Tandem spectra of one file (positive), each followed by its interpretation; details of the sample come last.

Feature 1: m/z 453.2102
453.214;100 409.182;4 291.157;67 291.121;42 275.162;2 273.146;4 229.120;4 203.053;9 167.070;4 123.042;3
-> Candidate ion formulas, none certain: C21H34NaO9+ (90% of fragment height). Losses from the precursor: C6H10O5 to 291.157. RT = 289 s

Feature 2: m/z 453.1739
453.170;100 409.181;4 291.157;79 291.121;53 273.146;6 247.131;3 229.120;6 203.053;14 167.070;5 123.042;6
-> Candidate ion formulas, none certain: C20H30NaO10+ (87% of fragment height). Losses from the precursor: C6H10O5 to 291.121. RT = 289 s

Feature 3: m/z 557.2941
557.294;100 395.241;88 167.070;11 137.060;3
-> Tentative composition C26H46NaO11+. This ion alone may not settle the call. RT = 290 s.
Peak assignments: 557.294 precursor | 395.241 C20H36NaO6+ | 167.070 C9H11O3+

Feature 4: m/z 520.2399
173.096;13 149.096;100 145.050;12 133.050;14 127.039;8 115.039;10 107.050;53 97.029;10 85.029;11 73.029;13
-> Likely formula C23H34O12 ([M+NH4]+, ion C23H38NO12+). RT = 291 s.
Peak assignments: 173.096 C12H13O+ | 149.096 C10H13O+ | 145.050 C6H9O4+ | 133.050 C5H9O4+ | 127.039 C6H7O3+ | 115.039 C5H7O3+ | 107.050 C7H7O+ | 97.029 C5H5O2+ | 85.029 C4H5O2+ | 73.029 C3H5O2+

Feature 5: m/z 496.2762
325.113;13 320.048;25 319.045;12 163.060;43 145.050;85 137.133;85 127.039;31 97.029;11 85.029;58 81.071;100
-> Tentatively Jasminoside N, CC(C)=CCCC(C)=CCOC1OC(COC2OC(CO)C(O)C(O)C2O)C(O)C(O)C1O or a related isomer (C22H38O11, [M+NH4]+). Likely class: Prenol lipids. RT = 293 s.
Ranked candidates for C22H38O11 [M+NH4]+: Jasminoside N, CC(C)=CCCC(C)=CCOC1OC(COC2OC(CO)C(O)C(O)C2O)C(O)C(O)C1O 0.12 | C=CC(C)(CCC=C(C)C)OC1OC(CO)C(OC2OC(CO)C(O)C(O)C2O)C(O)C1O 0.09 | CC(C)=CCCC(C)=CCOC1OC(CO)C(OC2OC(CO)C(O)C(O)C2O)C(O)C1O 0.06 | C=CC(C)(CCC=C(C)C)OC1OC(COC2OC(CO)C(O)C(O)C2O)C(O)C(O)C1O (in silico) 0.03 | not listed 0.70
Peak assignments: 325.113 C12H21O10+ | 163.060 C6H11O5+ | 145.050 C6H9O4+ | 137.133 C10H17+ | 127.039 C6H7O3+ | 97.029 C5H5O2+ | 85.029 C4H5O2+ | 81.071 C6H9+

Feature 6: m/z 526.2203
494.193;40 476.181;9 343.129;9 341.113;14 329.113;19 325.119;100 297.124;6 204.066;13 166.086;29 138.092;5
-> Likely formula C27H31N3O8 ([M+H]+, ion C27H32N3O8+). Likely class: Tetrapyrroles and derivatives. RT = 292 s.
Peak assignments: 494.193 C26H28N3O7+ loss of CH4O | 476.181 C26H26N3O6+ loss of CH6O2 | 343.129 C18H19N2O5+ | 341.113 C18H17N2O5+ | 329.113 C17H17N2O5+ | 325.119 C18H17N2O4+ | 297.124 C17H17N2O3+ | 204.066 C11H10NO3+ | 166.086 C9H12NO2+ | 138.092 C8H12NO+

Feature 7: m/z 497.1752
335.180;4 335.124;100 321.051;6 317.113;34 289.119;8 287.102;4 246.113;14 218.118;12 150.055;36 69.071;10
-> Likely formula C22H28N2O11 ([M+H]+, ion C22H29N2O11+). RT = 287 s.
Peak assignments: 335.124 C16H19N2O6+ | 317.113 C16H17N2O5+ | 289.119 C15H17N2O4+ | 287.102 C15H15N2O4+ | 246.113 C14H16NO3+ | 218.118 C13H16NO2+ | 150.055 C8H8NO2+ | 69.071 C5H9+

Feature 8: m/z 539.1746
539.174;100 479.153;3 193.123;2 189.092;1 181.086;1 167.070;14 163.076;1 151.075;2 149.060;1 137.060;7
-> Likely formula C23H32O13 ([M+Na]+, ion C23H32NaO13+). This scan alone may not settle the call. RT = 291 s.
Peak assignments: 539.174 precursor | 479.153 C21H28NaO11+ loss of C2H4O2 | 193.123 C12H17O2+ | 189.092 C12H13O2+ | 181.086 C10H13O3+ | 167.070 C9H11O3+ | 163.076 C10H11O2+ | 151.075 C9H11O2+ | 149.060 C9H9O2+ | 137.060 C8H9O2+

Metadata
Species: Betula populifolia
Instrument: Orbitrap Fusion
Study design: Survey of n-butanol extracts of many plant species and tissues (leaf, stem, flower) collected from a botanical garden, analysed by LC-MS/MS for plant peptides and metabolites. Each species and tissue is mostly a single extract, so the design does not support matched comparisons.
Material: leaf
Setting: botanical garden, adult live plants
Project: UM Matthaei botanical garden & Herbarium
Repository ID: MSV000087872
